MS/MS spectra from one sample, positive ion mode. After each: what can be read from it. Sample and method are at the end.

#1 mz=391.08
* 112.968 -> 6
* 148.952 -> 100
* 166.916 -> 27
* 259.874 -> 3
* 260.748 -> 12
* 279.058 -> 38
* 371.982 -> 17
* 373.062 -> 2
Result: Likely inorganic or metal-containing ion. Retention 3144 s.

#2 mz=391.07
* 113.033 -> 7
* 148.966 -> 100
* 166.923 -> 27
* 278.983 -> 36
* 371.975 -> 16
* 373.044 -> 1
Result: Likely inorganic or metal-containing ion. Retention 3160 s.

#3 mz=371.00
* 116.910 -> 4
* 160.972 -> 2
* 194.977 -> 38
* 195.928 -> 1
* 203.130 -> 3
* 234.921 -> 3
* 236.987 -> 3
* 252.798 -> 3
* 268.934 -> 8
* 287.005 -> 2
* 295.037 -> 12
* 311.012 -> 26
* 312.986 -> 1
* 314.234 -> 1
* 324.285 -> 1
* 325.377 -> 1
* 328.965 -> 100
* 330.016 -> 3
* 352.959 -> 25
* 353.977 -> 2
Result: Likely inorganic or metal-containing ion. Retention 3165 s.

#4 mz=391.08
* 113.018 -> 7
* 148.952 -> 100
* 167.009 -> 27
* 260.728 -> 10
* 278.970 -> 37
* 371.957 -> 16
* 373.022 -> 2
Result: Likely inorganic or metal-containing ion. Retention 3177 s.

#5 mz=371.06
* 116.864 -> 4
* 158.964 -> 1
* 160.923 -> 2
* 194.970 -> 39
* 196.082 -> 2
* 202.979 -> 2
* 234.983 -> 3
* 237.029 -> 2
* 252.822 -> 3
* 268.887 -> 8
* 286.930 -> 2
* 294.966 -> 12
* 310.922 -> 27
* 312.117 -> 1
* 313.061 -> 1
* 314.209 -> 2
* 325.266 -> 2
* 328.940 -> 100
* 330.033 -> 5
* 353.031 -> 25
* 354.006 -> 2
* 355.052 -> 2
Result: Likely inorganic or metal-containing ion. Retention 3209 s.

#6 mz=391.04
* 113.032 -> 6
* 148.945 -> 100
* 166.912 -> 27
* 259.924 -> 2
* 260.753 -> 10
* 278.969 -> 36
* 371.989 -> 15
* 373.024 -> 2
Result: Likely inorganic or metal-containing ion. Retention 3215 s.

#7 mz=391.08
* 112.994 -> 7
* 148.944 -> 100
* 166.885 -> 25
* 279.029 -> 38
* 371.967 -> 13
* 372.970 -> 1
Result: Likely inorganic or metal-containing ion. Retention 3221 s.

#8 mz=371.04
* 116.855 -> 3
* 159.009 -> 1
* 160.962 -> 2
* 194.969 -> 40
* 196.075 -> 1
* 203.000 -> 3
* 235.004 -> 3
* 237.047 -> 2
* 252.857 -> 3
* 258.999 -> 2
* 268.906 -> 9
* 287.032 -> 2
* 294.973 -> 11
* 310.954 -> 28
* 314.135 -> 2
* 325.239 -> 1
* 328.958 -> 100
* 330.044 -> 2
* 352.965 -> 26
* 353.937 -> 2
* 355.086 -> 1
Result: Likely inorganic or metal-containing ion. Retention 3240 s.

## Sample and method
Organism listed for the study: Uncultured marine microbial community
MS platform: LTQ
Sample metadata: setting: water column depth 140 m; extract: intact polar lipids; method: positive ionization, LTQ; material: marine particulate organic matter
Dataset: Intact Polar Lipids from Marine Particulate Org Surface
